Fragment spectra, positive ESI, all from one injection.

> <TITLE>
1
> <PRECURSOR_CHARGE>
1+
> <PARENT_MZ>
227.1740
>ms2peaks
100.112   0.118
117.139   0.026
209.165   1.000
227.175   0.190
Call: C12H23N2O2+; most likely C12H22N2O2 as [M+H]+. No structure assigned. Estimated probability 0.80. Elutes at 16.8 min.
Annotated peaks: m/z 100.112 C6H14N+ (loss of C6H9NO2); m/z 209.165 C12H21N2O+ (loss of H2O); m/z 227.175 C12H23N2O2+ precursor
Structure candidates for C12H22N2O2 [M+H]+, most likely first: 23% 1,8-diazacyclotetradecane-2,7-dione, O=C1CCCCC(=O)NCCCCCCN1; 77% not listed

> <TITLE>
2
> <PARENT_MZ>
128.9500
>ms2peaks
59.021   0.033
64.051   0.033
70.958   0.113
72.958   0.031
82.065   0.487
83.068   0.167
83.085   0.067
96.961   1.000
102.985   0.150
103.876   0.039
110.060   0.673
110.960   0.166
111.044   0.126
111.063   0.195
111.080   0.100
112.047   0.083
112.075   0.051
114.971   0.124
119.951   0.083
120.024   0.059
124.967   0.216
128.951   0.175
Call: C2H3Cl2O2+; most likely C2H2Cl2O2 as [M+H]+. No structure assigned. Some main peaks are unassigned, so the spectrum may be mixed. Elutes at 17.2 min.

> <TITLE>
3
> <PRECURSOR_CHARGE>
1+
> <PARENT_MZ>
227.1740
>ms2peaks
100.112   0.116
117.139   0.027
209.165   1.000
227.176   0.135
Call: C12H23N2O2+; most likely C12H22N2O2 as [M+H]+. No structure assigned. Estimated probability 0.80. Elutes at 17.8 min.
Annotated peaks: m/z 100.112 C6H14N+ (loss of C6H9NO2); m/z 209.165 C12H21N2O+ (loss of H2O); m/z 227.176 C12H23N2O2+ precursor
Structure candidates for C12H22N2O2 [M+H]+, most likely first: 12% 1,8-diazacyclotetradecane-2,7-dione, O=C1CCCCC(=O)NCCCCCCN1; 88% not listed

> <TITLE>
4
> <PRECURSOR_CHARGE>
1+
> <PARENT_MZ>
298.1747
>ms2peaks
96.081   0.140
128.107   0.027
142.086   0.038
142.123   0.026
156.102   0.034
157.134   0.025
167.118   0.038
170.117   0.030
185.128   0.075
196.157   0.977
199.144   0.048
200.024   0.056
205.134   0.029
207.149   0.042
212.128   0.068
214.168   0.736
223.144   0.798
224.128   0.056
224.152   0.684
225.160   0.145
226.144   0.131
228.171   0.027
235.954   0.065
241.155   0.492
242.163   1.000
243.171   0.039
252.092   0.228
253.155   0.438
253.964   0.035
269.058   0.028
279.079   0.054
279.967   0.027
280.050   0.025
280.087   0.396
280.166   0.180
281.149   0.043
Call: Neutral losses: H2O to 280.166, CH3NO to 253.155, C2H5NO2 to 223.144. Tentative formulas, best first: C14H24N3O4+, score 0.86. If right, neutral C14H23N3O4, [M+H]+. Assuming C14H24N3O4+: peaks explained: 281.149 C14H21N2O4+, 280.166 C14H22N3O3+, 253.155 C13H21N2O3+, 241.155 C12H21N2O3+, 226.144 C12H20NO3+, 225.160 C12H21N2O2+, 224.128 C12H18NO3+, 223.144 C12H19N2O2+, 212.128 C11H18NO3+, 207.149 C12H19N2O+, 199.144 C10H19N2O2+, 185.128 C9H17N2O2+, 96.081 C6H10N+. Elutes at 17.9 min.

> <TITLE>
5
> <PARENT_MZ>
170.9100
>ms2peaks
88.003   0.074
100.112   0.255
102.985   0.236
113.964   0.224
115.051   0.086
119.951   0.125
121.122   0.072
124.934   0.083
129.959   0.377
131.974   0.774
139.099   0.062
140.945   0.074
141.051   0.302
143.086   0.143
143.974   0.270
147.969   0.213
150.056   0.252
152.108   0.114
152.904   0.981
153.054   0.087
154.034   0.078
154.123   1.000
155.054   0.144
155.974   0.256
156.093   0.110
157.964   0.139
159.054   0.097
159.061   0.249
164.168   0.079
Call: Reads as inorganic or metal-containing ion. This scan alone may not settle the call. Estimated probability 0.78. Elutes at 17.9 min.

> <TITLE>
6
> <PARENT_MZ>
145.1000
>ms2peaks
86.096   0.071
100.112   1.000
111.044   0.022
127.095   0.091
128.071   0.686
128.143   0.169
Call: No confident match or formula. Elutes at 18.8 min.

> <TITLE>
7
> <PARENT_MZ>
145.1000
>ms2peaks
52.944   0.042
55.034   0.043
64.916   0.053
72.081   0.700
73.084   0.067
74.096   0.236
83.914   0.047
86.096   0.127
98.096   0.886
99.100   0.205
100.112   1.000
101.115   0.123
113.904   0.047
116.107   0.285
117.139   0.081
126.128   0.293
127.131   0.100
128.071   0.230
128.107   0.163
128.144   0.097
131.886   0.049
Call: Unknown. Elutes at 19.3 min.

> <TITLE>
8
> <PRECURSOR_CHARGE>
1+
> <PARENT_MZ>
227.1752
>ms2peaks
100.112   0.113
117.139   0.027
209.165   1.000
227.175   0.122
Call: C12H23N2O2+; most likely C12H22N2O2 as [M+H]+. No structure assigned. Estimated probability 0.80. Elutes at 19.3 min.
Annotated peaks: m/z 100.112 C6H14N+ (loss of C6H9NO2); m/z 209.165 C12H21N2O+ (loss of H2O); m/z 227.175 C12H23N2O2+ precursor
Structure candidates for C12H22N2O2 [M+H]+, most likely first: 23% 1,8-diazacyclotetradecane-2,7-dione, O=C1CCCCC(=O)NCCCCCCN1; 77% not listed

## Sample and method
Source given for the study: environmental samples
MS platform: LTQ Orbitrap Velos Pro
Time: day 0
Setting: Laurel stream
Treatment: DBNPA biocide
Material: stream water
Health: hydraulic fracturing impacted
Microcosm type: abiotic
Project: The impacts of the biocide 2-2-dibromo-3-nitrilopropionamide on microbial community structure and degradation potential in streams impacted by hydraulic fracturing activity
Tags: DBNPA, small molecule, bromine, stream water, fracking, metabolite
